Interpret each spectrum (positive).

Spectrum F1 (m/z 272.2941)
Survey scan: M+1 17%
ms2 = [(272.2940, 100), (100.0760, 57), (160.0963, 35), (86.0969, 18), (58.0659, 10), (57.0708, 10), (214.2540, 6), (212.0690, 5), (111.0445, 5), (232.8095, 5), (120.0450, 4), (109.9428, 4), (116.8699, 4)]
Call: Best ion formula, uncertain: C17H38NO+. RT = 48 s Collision energy 40.

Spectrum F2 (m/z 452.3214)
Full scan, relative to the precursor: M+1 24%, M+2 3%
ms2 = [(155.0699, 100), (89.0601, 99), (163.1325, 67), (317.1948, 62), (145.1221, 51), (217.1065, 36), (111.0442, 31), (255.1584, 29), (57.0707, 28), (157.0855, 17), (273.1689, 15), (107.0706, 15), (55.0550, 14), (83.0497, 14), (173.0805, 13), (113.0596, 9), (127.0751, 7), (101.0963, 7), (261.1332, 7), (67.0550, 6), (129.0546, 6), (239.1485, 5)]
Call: [M+NH4]+ of C22H42O8; best candidate, uncertain: Bis[2-(2-butoxyethoxy)ethyl] hexandioate, CCCCOCCOCCOC(=O)CCCCC(=O)OCCOCCOCCCC. RT = 49 s Collision energy 40.
Ranked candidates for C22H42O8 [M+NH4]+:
  0.70 Bis[2-(2-butoxyethoxy)ethyl] hexandioate, CCCCOCCOCCOC(=O)CCCCC(=O)OCCOCCOCCCC
  0.30 something else
Peak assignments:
  55.0550 C4H7+
  57.0707 C4H9+
  67.0550 C5H7+
  83.0497 C5H7O+
  89.0601 C4H9O2+
  101.0963 C6H13O+
  107.0706 C4H11O3+
  111.0442 C6H7O2+
  113.0596 C6H9O2+
  127.0751 C7H11O2+
  129.0546 C6H9O3+
  145.1221 C8H17O2+
  155.0699 C8H11O3+
  157.0855 C8H13O3+
  163.1325 C8H19O3+
  173.0805 C8H13O4+
  217.1065 C10H17O5+
  239.1485 C10H23O6+

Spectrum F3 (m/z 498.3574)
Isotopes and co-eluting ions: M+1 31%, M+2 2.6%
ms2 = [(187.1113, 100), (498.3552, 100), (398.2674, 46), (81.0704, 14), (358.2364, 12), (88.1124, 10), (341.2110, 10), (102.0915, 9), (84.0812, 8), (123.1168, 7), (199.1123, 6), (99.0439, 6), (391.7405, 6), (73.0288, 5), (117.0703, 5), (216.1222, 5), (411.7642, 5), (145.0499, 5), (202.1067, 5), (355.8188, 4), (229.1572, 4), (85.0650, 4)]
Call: Low-mass fragments fit 123.1168 C9H15+, 117.0703 C9H9+, 88.1124 C5H14N+, 84.0812 C5H10N+, 81.0704 C6H9+, 73.0288 C3H5O2+. No confident formula. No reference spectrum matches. RT = 49 s Collision energy 40.

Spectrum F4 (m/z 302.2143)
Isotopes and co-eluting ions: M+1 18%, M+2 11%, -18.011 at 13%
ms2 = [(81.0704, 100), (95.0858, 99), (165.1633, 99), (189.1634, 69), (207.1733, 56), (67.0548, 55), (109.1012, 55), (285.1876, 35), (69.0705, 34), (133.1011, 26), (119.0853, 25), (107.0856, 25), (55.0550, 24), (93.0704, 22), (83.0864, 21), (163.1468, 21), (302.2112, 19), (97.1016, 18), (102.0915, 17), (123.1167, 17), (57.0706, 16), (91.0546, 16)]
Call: Best ion formula, uncertain: C16H32NO2S+. RT = 49 s Collision energy 40.
Peak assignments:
  55.0550 C4H7+
  57.0706 C4H9+
  67.0548 C5H7+
  69.0705 C5H9+
  81.0704 C6H9+
  83.0864 C6H11+
  91.0546 C7H7+
  93.0704 C7H9+
  95.0858 C7H11+
  97.1016 C7H13+
  102.0915 C5H12NO+
  107.0856 C8H11+
  109.1012 C8H13+
  119.0853 C9H11+
  123.1167 C9H15+
  133.1011 C10H13+
  165.1633 C12H21+
  189.1634 C14H21+
  285.1876 C16H29O2S+ (loss of NH3)

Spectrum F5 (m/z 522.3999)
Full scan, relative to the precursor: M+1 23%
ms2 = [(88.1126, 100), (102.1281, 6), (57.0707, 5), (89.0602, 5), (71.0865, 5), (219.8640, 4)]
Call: Ranked ion formulas (unconfirmed): C27H56NO8+ (score 0.78, explains 90%). Assuming C27H56NO8+: fragment formulas: 71.0865 C5H11+, 57.0707 C4H9+. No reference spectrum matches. RT = 49 s Collision energy 40.

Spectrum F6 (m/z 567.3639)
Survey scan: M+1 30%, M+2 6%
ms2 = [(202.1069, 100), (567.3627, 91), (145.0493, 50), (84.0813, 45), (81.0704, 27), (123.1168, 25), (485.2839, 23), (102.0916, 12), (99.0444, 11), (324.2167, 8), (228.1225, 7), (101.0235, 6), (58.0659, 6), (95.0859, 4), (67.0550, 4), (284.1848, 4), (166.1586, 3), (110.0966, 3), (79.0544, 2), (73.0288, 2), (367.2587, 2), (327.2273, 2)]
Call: C30H51N2O8+; most likely C30H50N2O8 as [M+H]+. No structure assigned. RT = 50 s Collision energy 40.
Peak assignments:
  58.0659 C3H8N+
  81.0704 C6H9+
  84.0813 C5H10N+
  99.0444 C5H7O2+
  101.0235 C4H5O3+
  102.0916 C5H12NO+
  123.1168 C9H15+
  145.0493 C6H9O4+
  202.1069 C9H16NO4+
  228.1225 C11H18NO4+
  324.2167 C18H30NO4+
  567.3627 precursor

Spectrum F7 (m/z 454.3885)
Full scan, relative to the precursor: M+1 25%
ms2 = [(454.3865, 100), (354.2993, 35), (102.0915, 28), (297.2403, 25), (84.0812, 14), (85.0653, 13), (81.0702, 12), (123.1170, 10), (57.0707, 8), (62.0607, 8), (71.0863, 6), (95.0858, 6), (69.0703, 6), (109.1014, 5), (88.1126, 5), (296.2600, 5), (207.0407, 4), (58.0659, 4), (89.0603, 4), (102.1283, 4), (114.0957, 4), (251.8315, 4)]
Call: Low-mass fragments fit 123.1170 C9H15+, 109.1014 C8H13+, 102.1283 C6H16N+, 95.0858 C7H11+, 89.0603 C4H9O2+, 88.1126 C5H14N+, 85.0653 C5H9O+, 84.0812 C5H10N+, 81.0702 C6H9+, 71.0863 C5H11+, 69.0703 C5H9+, 62.0607 C2H8NO+, 58.0659 C3H8N+, 57.0707 C4H9+. Possible markers: 84.0812 (lysine or pipecolate immonium). No confident formula. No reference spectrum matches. RT = 50 s Collision energy 40.

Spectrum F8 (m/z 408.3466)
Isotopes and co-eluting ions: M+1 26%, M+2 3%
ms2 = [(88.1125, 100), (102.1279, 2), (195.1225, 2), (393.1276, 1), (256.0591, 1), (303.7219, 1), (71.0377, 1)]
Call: Best ion formula, uncertain: C25H46NO3+. A better scan would help confirm this. RT = 52 s Collision energy 40.
Peak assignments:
  88.1125 C5H14N+

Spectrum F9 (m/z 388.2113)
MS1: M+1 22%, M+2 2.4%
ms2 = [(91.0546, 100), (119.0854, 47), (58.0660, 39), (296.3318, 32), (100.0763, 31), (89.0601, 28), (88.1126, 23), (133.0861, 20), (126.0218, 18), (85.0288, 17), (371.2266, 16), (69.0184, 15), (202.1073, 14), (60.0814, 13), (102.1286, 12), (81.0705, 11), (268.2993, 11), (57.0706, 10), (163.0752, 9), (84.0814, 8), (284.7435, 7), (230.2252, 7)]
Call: Best ion formula, uncertain: C22H30NO5+. This spectrum alone may not be enough to confirm it. RT = 52 s Collision energy 40.
Peak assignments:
  57.0706 C4H9+
  81.0705 C6H9+
  85.0288 C4H5O2+
  91.0546 C7H7+
  119.0854 C9H11+
  163.0752 C10H11O2+
  202.1073 C9H16NO4+

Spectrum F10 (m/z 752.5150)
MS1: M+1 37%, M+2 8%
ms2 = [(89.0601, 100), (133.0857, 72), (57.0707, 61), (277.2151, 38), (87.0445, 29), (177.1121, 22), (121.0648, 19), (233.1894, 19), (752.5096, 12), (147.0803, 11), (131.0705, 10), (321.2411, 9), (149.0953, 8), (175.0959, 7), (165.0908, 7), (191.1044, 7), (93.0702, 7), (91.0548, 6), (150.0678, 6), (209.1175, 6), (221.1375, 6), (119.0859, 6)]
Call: Likely CC(C)(C)CC(C)(C)c1ccc(OCCOCCOCCOCCOCCOCCOCCOCCOCCOCCOCCOCCO)cc1 (C38H70O13, [M+NH4]+). RT = 53 s Collision energy 40.
Ranked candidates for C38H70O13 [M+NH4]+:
  0.73 CC(C)(C)CC(C)(C)c1ccc(OCCOCCOCCOCCOCCOCCOCCOCCOCCOCCOCCOCCO)cc1
  0.04 CCCCCCCCc1ccc(OCCOCCOCCOCCOCCOCCOCCOCCOCCOCCOCCOCCO)cc1
  0.23 something else
Peak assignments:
  57.0707 C4H9+
  87.0445 C4H7O2+
  89.0601 C4H9O2+
  91.0548 C7H7+
  93.0702 C7H9+
  119.0859 C9H11+
  121.0648 C8H9O+
  131.0705 C6H11O3+
  133.0857 C6H13O3+
  147.0803 C10H11O+
  165.0908 C10H13O2+
  175.0959 C8H15O4+
  177.1121 C8H17O4+
  209.1175 C12H17O3+
  233.1894 C16H25O+
  752.5096 precursor

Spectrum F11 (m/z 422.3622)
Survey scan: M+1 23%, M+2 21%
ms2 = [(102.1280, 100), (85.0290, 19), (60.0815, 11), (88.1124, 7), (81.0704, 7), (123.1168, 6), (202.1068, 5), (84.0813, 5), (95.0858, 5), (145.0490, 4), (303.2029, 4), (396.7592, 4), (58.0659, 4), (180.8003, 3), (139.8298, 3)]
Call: Composition C26H48NO3+; not identified further. A better scan would help confirm this. RT = 53 s Collision energy 40.
Ranked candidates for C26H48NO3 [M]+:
  0.12 CCC=CCC=CCC=CCCCCCCCCCOC(CC(=O)O)C[N+](C)(C)C (in silico)
  0.88 something else
Peak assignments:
  60.0815 C3H10N+
  81.0704 C6H9+
  84.0813 C5H10N+
  85.0290 C4H5O2+
  88.1124 C5H14N+
  95.0858 C7H11+
  102.1280 C6H16N+
  123.1168 C9H15+

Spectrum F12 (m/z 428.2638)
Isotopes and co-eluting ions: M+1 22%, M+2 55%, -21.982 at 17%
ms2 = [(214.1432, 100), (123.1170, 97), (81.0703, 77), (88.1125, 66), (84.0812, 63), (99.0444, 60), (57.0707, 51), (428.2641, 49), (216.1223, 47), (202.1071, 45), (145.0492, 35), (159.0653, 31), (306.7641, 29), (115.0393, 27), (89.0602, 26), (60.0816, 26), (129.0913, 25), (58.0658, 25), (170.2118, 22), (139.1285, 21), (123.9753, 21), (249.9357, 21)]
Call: Ranked ion formulas (unconfirmed): C22H38NO7+ (score 0.61, explains 85%). Assuming C22H38NO7+: fragment formulas: 216.1223 C10H18NO4+, 214.1432 C11H20NO3+, 202.1071 C9H16NO4+, 159.0653 C7H11O4+, 145.0492 C6H9O4+, 129.0913 C7H13O2+, 123.1170 C9H15+, 115.0393 C5H7O3+, 99.0444 C5H7O2+, 89.0602 C4H9O2+, 81.0703 C6H9+, 57.0707 C4H9+. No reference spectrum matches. RT = 53 s Collision energy 40.

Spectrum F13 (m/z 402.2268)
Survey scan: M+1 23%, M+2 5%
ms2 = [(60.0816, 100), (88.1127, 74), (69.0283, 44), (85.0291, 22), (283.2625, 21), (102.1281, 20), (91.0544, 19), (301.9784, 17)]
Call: Low-mass fragments fit 102.1281 C6H16N+, 91.0544 C7H7+, 88.1127 C5H14N+, 85.0291 C4H5O2+, 60.0816 C3H10N+. Possible markers: 91.0544 (benzyl or tropylium), 85.0291 (the acylcarnitine marker). No confident formula. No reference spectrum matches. RT = 53 s Collision energy 40.

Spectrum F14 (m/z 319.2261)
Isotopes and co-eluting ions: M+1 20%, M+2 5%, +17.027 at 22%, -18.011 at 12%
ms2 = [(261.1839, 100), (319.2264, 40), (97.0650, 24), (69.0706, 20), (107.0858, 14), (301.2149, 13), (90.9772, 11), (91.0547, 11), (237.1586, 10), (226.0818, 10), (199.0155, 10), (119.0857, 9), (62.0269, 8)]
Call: Best ion formula, uncertain: C20H31O3+. A better scan would help confirm this. RT = 53 s Collision energy 40.

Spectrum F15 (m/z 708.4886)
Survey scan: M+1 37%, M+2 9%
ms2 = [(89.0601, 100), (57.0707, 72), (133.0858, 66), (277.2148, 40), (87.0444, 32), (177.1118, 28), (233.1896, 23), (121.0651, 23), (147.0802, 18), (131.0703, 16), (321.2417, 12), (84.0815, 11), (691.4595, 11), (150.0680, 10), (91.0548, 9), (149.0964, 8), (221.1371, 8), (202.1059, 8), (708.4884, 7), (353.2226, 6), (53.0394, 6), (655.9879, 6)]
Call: Likely Octoxynol-11, CC(C)(C)CC(C)(C)c1ccc(OCCOCCOCCOCCOCCOCCOCCOCCOCCOCCOCCO)cc1 (C36H66O12, [M+NH4]+). RT = 54 s Collision energy 40.
Ranked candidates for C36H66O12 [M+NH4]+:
  0.73 Octoxynol-11, CC(C)(C)CC(C)(C)c1ccc(OCCOCCOCCOCCOCCOCCOCCOCCOCCOCCOCCO)cc1
  0.03 CCCCCCCCc1ccc(OCCOCCOCCOCCOCCOCCOCCOCCOCCOCCOCCO)cc1
  0.24 something else
Peak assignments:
  53.0394 C4H5+
  57.0707 C4H9+
  87.0444 C4H7O2+
  89.0601 C4H9O2+
  91.0548 C7H7+
  121.0651 C8H9O+
  131.0703 C6H11O3+
  133.0858 C6H13O3+
  147.0802 C10H11O+
  149.0964 C10H13O+
  177.1118 C8H17O4+
  233.1896 C16H25O+
  321.2417 C20H33O3+
  708.4884 precursor

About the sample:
Species: Mus musculus
Acquired on: Thermo Q Exactive Plus Orbitrap
Study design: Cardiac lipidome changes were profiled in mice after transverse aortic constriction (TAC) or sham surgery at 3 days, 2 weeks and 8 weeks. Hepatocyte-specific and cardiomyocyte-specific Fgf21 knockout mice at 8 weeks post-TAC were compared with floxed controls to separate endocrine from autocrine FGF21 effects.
Sample metadata: material: heart; time: 3 days post-surgery; genotype: Fgf21 floxed control (wild type); treatment: transverse aortic constriction; method: positive ion mode, reversed phase C18
Project: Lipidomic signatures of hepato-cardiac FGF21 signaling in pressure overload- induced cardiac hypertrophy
